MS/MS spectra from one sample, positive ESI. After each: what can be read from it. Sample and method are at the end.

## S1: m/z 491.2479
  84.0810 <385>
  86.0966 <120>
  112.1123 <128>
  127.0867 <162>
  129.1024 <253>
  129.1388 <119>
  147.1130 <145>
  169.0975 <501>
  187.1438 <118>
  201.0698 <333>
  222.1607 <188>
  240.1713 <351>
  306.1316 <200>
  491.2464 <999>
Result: By mass alone: 169.0975 C8H13N2O2+, 147.1130 C6H15N2O2+, 129.1388 C7H17N2+, 129.1024 C6H13N2O+, 127.0867 C6H11N2O+, 112.1123 C7H14N+, 86.0966 C5H12N+, 84.0810 C5H10N+. Commonly read as 86.0966 (leucine or isoleucine immonium), 84.0810 (lysine or pipecolate immonium), though other structures fit. No confident formula. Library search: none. Observed at 0.3 min.

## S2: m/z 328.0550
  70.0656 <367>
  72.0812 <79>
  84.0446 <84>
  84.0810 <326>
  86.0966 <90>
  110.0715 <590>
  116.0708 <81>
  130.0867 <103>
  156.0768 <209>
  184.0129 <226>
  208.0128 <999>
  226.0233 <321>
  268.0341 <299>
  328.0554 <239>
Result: Neutral losses: C2H4O2 to 268.0341. By mass alone: 156.0768 C6H10N3O2+, 116.0708 C5H10NO2+, 110.0715 C5H8N3+, 86.0966 C5H12N+, 84.0810 C5H10N+, 84.0446 C4H6NO+, 72.0812 C4H10N+, 70.0656 C4H8N+. Commonly read as 110.0715 (histidine immonium), 84.0810 (lysine or pipecolate immonium), 70.0656 (proline immonium), though other structures fit. No confident formula. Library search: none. Observed at 0.3 min.

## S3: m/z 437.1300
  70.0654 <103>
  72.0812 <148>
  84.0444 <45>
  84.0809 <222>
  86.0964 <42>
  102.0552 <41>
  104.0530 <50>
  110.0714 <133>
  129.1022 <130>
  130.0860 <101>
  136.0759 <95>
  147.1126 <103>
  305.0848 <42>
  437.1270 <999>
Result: By mass alone: 147.1126 C6H15N2O2+, 136.0759 C8H10NO+, 110.0714 C5H8N3+, 102.0552 C4H8NO2+, 86.0964 C5H12N+, 84.0809 C5H10N+, 84.0444 C4H6NO+, 72.0812 C4H10N+, 70.0654 C4H8N+. Commonly read as 136.0759 (tyrosine immonium), 110.0714 (histidine immonium), 86.0964 (leucine or isoleucine immonium), though other structures fit. Ranked ion formulas (unconfirmed): C18H21N4O9+, score 0.37. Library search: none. Observed at 0.3 min.

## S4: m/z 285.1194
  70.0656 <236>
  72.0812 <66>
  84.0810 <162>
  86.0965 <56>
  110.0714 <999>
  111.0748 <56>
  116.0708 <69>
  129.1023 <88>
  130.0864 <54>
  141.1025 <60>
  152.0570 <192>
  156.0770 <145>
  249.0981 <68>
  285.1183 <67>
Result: Tentatively Histidylglutamic acid, NC(Cc1c[nH]cn1)C(=O)NC(CCC(=O)O)C(=O)O or a related isomer (C11H16N4O5, [M+H]+). Class: Carboxylic acids and derivatives. Observed at 0.3 min.
Possible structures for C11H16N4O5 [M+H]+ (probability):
- Histidylglutamic acid, NC(Cc1c[nH]cn1)C(=O)NC(CCC(=O)O)C(=O)O: 0.12
- none of these: 0.88
Peak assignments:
- 70.0656 C4H8N+
- 72.0812 C4H10N+
- 84.0810 C5H10N+
- 86.0965 C5H12N+
- 110.0714 C5H8N3+
- 116.0708 C5H10NO2+
- 129.1023 C6H13N2O+
- 130.0864 C6H12NO2+
- 141.1025 C7H13N2O+
- 156.0770 C6H10N3O2+
- 249.0981 C11H13N4O3+
- 285.1183 C11H17N4O5+ (precursor)

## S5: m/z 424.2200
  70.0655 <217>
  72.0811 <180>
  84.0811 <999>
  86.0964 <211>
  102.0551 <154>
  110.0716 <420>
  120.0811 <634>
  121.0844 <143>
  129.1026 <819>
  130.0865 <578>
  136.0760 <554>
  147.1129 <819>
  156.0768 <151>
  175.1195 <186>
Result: By mass alone: 156.0768 C6H10N3O2+, 147.1129 C6H15N2O2+, 136.0760 C8H10NO+, 130.0865 C6H12NO2+, 129.1026 C6H13N2O+, 120.0811 C8H10N+, 110.0716 C5H8N3+, 102.0551 C4H8NO2+, 86.0964 C5H12N+, 84.0811 C5H10N+, 72.0811 C4H10N+, 70.0655 C4H8N+. Commonly read as 136.0760 (tyrosine immonium), 120.0811 (phenylalanine immonium), 110.0716 (histidine immonium), though other structures fit. No confident formula. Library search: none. Observed at 0.3 min.

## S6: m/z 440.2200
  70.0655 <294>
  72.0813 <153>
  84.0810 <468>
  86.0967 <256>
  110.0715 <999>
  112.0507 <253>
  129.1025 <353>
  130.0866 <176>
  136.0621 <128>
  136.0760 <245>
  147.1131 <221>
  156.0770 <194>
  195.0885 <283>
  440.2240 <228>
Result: By mass alone: 156.0770 C6H10N3O2+, 147.1131 C6H15N2O2+, 136.0760 C8H10NO+, 136.0621 C5H6N5+, 130.0866 C6H12NO2+, 129.1025 C6H13N2O+, 112.0507 C4H6N3O+, 110.0715 C5H8N3+, 86.0967 C5H12N+, 84.0810 C5H10N+, 72.0813 C4H10N+, 70.0655 C4H8N+. Commonly read as 136.0760 (tyrosine immonium), 110.0715 (histidine immonium), 84.0810 (lysine or pipecolate immonium), though other structures fit. No confident formula. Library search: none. Observed at 0.3 min.

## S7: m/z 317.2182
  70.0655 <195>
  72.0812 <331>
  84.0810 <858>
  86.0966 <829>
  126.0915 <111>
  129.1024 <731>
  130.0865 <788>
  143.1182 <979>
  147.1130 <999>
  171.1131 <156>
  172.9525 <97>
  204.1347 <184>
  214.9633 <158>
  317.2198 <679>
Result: Tentatively isoleucylglycyllysine, CCC(C)C(N)C(=O)NCC(=O)NC(CCCCN)C(=O)O or a related isomer (C14H28N4O4, [M+H]+). Class: Polypeptides. Observed at 0.3 min.
Possible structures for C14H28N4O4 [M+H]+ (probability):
- leucylglycyllysine, CC(C)CC(N)C(=O)NCC(=O)NC(CCCCN)C(=O)O: 0.09
- isoleucylglycyllysine, CCC(C)C(N)C(=O)NCC(=O)NC(CCCCN)C(=O)O: 0.07
- glycylisoleucyllysine, CCC(C)C(NC(=O)CN)C(=O)NC(CCCCN)C(=O)O: 0.04
- none of these: 0.80
Peak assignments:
- 70.0655 C4H8N+
- 72.0812 C4H10N+
- 84.0810 C5H10N+
- 86.0966 C5H12N+
- 126.0915 C7H12NO+
- 129.1024 C6H13N2O+
- 130.0865 C6H12NO2+
- 143.1182 C7H15N2O+
- 147.1130 C6H15N2O2+
- 171.1131 C8H15N2O2+
- 204.1347 C8H18N3O3+
- 317.2198 C14H29N4O4+ (precursor)

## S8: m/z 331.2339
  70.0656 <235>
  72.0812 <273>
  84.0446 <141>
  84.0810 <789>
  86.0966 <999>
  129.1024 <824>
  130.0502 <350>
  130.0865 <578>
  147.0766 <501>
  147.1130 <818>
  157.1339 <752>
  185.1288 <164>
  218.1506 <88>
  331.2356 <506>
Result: Tentatively alanylisoleucyllysine, CCC(C)C(NC(=O)C(C)N)C(=O)NC(CCCCN)C(=O)O or a related isomer (C15H30N4O4, [M+H]+). Class: Polypeptides. Observed at 0.3 min.
Possible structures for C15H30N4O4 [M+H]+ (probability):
- alanylisoleucyllysine, CCC(C)C(NC(=O)C(C)N)C(=O)NC(CCCCN)C(=O)O: 0.08
- alanylleucyllysine, CC(C)CC(NC(=O)C(C)N)C(=O)NC(CCCCN)C(=O)O: 0.06
- none of these: 0.86
Peak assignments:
- 70.0656 C4H8N+
- 72.0812 C4H10N+
- 84.0446 C4H6NO+
- 84.0810 C5H10N+
- 86.0966 C5H12N+
- 129.1024 C6H13N2O+
- 130.0502 C5H8NO3+
- 130.0865 C6H12NO2+
- 147.0766 C5H11N2O3+
- 147.1130 C6H15N2O2+
- 157.1339 C8H17N2O+
- 185.1288 C9H17N2O2+
- 218.1506 C9H20N3O3+
- 331.2356 C15H31N4O4+ (precursor)

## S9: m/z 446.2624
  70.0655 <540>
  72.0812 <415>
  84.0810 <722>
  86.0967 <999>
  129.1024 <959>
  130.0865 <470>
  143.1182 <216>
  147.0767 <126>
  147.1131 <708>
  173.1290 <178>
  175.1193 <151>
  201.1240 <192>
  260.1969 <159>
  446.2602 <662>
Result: Ion C19H36N5O7+, likely [M+H]+ of C19H35N5O7; structure open. Observed at 0.3 min.
Peak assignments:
- 70.0655 C4H8N+
- 72.0812 C4H10N+
- 84.0810 C5H10N+
- 86.0967 C5H12N+
- 129.1024 C6H13N2O+
- 130.0865 C6H12NO2+
- 143.1182 C7H15N2O+
- 147.0767 C5H11N2O3+
- 147.1131 C6H15N2O2+
- 173.1290 C8H17N2O2+
- 175.1193 C6H15N4O2+
- 201.1240 C9H17N2O3+
- 260.1969 C12H26N3O3+
- 446.2602 C19H36N5O7+ (precursor)

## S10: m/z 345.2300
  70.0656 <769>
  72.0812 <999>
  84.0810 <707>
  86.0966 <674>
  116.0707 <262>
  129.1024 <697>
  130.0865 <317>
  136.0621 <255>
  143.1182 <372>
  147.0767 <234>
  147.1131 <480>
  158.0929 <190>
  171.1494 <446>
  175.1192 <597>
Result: By mass alone: 171.1494 C9H19N2O+, 147.1131 C6H15N2O2+, 143.1182 C7H15N2O+, 136.0621 C5H6N5+, 130.0865 C6H12NO2+, 129.1024 C6H13N2O+, 116.0707 C5H10NO2+, 86.0966 C5H12N+, 84.0810 C5H10N+, 72.0812 C4H10N+, 70.0656 C4H8N+. Commonly read as 136.0621 (protonated adenine), 86.0966 (leucine or isoleucine immonium), 84.0810 (lysine or pipecolate immonium), though other structures fit. No confident formula. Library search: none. Observed at 0.3 min.

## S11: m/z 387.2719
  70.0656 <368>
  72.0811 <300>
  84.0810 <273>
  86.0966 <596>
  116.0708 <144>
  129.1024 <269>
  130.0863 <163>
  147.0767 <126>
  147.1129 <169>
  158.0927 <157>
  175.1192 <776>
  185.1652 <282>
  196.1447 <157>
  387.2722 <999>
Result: Tentatively isoleucylvalylarginine, CCC(C)C(N)C(=O)NC(C(=O)NC(CCCN=C(N)N)C(=O)O)C(C)C or a related isomer (C17H34N6O4, [M+H]+). Observed at 0.3 min.
Possible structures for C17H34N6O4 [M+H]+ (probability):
- isoleucylvalylarginine, CCC(C)C(N)C(=O)NC(C(=O)NC(CCCN=C(N)N)C(=O)O)C(C)C: 0.19
- leucylvalylarginine, CC(C)CC(N)C(=O)NC(C(=O)NC(CCCNC(=N)N)C(=O)O)C(C)C: 0.08
- valylleucylarginine, CC(C)CC(NC(=O)C(N)C(C)C)C(=O)NC(CCCN=C(N)N)C(=O)O: 0.05
- VIR, CCC(C)C(NC(=O)C(N)C(C)C)C(=O)NC(CCCN=C(N)N)C(=O)O: 0.05
- none of these: 0.63
Peak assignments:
- 70.0656 C4H8N+
- 72.0811 C4H10N+
- 84.0810 C5H10N+
- 86.0966 C5H12N+
- 116.0708 C5H10NO2+
- 129.1024 C6H13N2O+
- 130.0863 C6H12NO2+
- 147.0767 C5H11N2O3+
- 147.1129 C6H15N2O2+
- 158.0927 C6H12N3O2+
- 175.1192 C6H15N4O2+
- 185.1652 C10H21N2O+
- 196.1447 C10H18N3O+
- 387.2722 C17H35N6O4+ (precursor)

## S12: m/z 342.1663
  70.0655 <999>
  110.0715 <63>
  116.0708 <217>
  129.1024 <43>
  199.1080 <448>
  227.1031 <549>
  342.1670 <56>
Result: [M+H]+ of C15H23N3O6; probably Pro-Glu-Pro, O=C(O)CCC(NC(=O)C1CCCN1)C(=O)N1CCCC1C(=O)O or a near isomer. Class: Polypeptides. Observed at 0.4 min.
Possible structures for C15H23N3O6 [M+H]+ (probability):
- Pro-Glu-Pro, O=C(O)CCC(NC(=O)C1CCCN1)C(=O)N1CCCC1C(=O)O: 0.73
- none of these: 0.27
Peak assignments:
- 70.0655 C4H8N+
- 110.0715 C5H8N3+
- 116.0708 C5H10NO2+
- 129.1024 C6H13N2O+
- 199.1080 C9H15N2O3+
- 227.1031 C10H15N2O4+
- 342.1670 C15H24N3O6+ (precursor)

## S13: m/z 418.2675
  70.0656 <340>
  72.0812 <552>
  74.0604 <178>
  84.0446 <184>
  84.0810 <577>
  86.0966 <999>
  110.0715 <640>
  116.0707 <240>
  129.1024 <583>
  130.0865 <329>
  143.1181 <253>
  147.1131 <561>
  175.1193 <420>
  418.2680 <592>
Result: Tentative composition C18H36N5O6+. Observed at 0.4 min.
Peak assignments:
- 70.0656 C4H8N+
- 72.0812 C4H10N+
- 74.0604 C3H8NO+
- 84.0446 C4H6NO+
- 84.0810 C5H10N+
- 86.0966 C5H12N+
- 110.0715 C5H8N3+
- 116.0707 C5H10NO2+
- 129.1024 C6H13N2O+
- 130.0865 C6H12NO2+
- 143.1181 C7H15N2O+
- 147.1131 C6H15N2O2+
- 175.1193 C6H15N4O2+
- 418.2680 C18H36N5O6+ (precursor)

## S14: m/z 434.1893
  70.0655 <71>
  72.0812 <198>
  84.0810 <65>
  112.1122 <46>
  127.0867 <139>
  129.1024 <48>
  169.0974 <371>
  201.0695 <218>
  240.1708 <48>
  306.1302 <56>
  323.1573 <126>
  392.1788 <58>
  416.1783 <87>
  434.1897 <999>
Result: Ion C17H32N5O4S2+, likely [M+H]+ of C17H31N5O4S2; structure open. Class: Carboxylic acids and derivatives. Observed at 0.4 min.
Peak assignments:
- 70.0655 C4H8N+
- 72.0812 C4H10N+
- 84.0810 C5H10N+
- 112.1122 C7H14N+
- 127.0867 C6H11N2O+
- 129.1024 C6H13N2O+
- 169.0974 C8H13N2O2+
- 240.1708 C12H22N3O2+
- 306.1302 C12H24N3O2S2+
- 323.1573 C12H27N4O2S2+
- 392.1788 C15H30N5O3S2+
- 416.1783 C17H30N5O3S2+
- 434.1897 C17H32N5O4S2+ (precursor)

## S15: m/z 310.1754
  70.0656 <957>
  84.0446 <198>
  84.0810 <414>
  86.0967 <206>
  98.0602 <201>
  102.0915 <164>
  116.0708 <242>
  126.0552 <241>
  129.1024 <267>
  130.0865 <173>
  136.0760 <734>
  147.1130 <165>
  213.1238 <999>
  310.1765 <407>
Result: [M+H]+ of C15H23N3O4; probably Pro-Pro-Pro, O=C(O)C1CCCN1C(=O)C1CCCN1C(=O)C1CCCN1 or a near isomer. Class: Polypeptides. Observed at 0.4 min.
Possible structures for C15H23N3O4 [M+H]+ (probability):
- Pro-Pro-Pro, O=C(O)C1CCCN1C(=O)C1CCCN1C(=O)C1CCCN1: 0.71
- none of these: 0.29
Peak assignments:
- 70.0656 C4H8N+
- 84.0446 C4H6NO+
- 84.0810 C5H10N+
- 86.0967 C5H12N+
- 98.0602 C5H8NO+
- 102.0915 C5H12NO+
- 116.0708 C5H10NO2+
- 126.0552 C6H8NO2+
- 129.1024 C6H13N2O+
- 130.0865 C6H12NO2+
- 136.0760 C8H10NO+
- 147.1130 C6H15N2O2+
- 213.1238 C10H17N2O3+
- 310.1765 C15H24N3O4+ (precursor)

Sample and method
Sample origin: Mus musculus
MS platform: Q Exactive
Study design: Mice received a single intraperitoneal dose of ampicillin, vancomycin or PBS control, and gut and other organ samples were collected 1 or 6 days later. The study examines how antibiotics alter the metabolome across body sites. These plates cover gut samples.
Sample metadata: extract: methanol-water (1:1); material: caecum; method: reverse phase C18, positive ESI, Q Exactive
Title: ABX 3D Mouse Plates 1-16
